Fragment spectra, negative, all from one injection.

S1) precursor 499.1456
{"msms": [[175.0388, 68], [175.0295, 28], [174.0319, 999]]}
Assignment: [M-H]- of C22H28O13; a weak lead is OCC1OC(Oc2ccc(OC3OC(CO)C(O)C(O)C3O)c3c(O)cccc23)C(O)C(O)C1O or something close to it. Confidence 0.51.
Possible structures for C22H28O13 [M-H]- (probability): OCC1OC(Oc2ccc(OC3OC(CO)C(O)C(O)C3O)c3c(O)cccc23)C(O)C(O)C1O 0.28 | OCC1OC(Oc2cc(O)c(OC3OC(CO)C(O)C(O)C3O)c3ccccc23)C(O)C(O)C1O 0.11 | OCC1OC(Oc2ccc(O)c3c(OC4OC(CO)C(O)C(O)C4O)cccc23)C(O)C(O)C1O 0.10 | other 0.51

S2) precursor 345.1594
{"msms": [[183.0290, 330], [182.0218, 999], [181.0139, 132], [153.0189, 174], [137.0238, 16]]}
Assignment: Reads as metal adduct ion. Confidence 0.51.

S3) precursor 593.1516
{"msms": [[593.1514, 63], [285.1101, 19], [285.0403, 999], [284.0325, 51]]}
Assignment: Likely formula C27H30O15 ([M-H]-, ion C27H29O15-). Class: Flavonoids. Confidence 0.85.
Possible structures for C27H30O15 [M-H]- (probability): kaempferol-3-O-rutinoside, CC1OC(OCC2OC(Oc3c(-c4ccc(O)cc4)oc4cc(O)cc(O)c4c3=O)C(O)C(O)C2O)C(O)C(O)C1O 0.30 | Datiscetin-3-O-rutinoside, CC1OC(OCC2OC(Oc3c(-c4ccccc4O)oc4cc(O)cc(O)c4c3=O)C(O)C(O)C2O)C(O)C(O)C1O 0.05 | Kaempferol-7-O-neohesperidoside, CC1OC(OC2C(Oc3cc(O)c4c(=O)c(O)c(-c5ccc(O)cc5)oc4c3)OC(CO)C(O)C2O)C(O)C(O)C1O 0.05 | Kaempferol 7-O-rutinoside, CC1OC(OCC2OC(Oc3cc(O)c4c(=O)c(O)c(-c5ccc(O)cc5)oc4c3)C(O)C(O)C2O)C(O)C(O)C1O 0.04 | Veronicastroside, CC1OC(OC2C(Oc3cc(O)c4c(=O)cc(-c5ccc(O)c(O)c5)oc4c3)OC(CO)C(O)C2O)C(O)C(O)C1O 0.03 | other 0.53

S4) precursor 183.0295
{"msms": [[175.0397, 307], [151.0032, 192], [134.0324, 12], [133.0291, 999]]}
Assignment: Losses from the precursor: CH4O to 151.0032. Tentative composition C8H7O5-.

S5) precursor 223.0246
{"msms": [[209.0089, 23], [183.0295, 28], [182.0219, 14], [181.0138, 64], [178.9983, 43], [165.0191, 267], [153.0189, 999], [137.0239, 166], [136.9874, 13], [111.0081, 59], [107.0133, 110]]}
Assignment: Losses from the precursor: C3H2O3 to 137.0239. Tentative composition C10H7O6-. Confidence 0.68.
Possible structures for C10H8O6 [M-H]- (probability): (4-acetyloxy-3,6-dioxocyclohexa-1,4-dien-1-yl) acetate, CC(=O)OC1=CC(=O)C(OC(C)=O)=CC1=O 0.20 | other 0.80

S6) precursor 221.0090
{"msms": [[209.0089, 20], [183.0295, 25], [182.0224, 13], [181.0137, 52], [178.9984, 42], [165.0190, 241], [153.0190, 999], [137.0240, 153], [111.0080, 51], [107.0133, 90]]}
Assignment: Tentative composition C10H5O6-. Confidence 0.87.
Possible structures for C10H6O6 [M-H]- (probability): [1,3]dioxolo[4,5-f][1,3]benzodioxole-4,8-dicarbaldehyde, O=Cc1c2c(c(C=O)c3c1OCO3)OCO2 0.23 | methyl 3-formyl-2-oxofuro[2,3-c]pyran-5-carboxylate, COC(=O)c1cc2c(C=O)c(=O)oc-2co1 0.04 | other 0.73
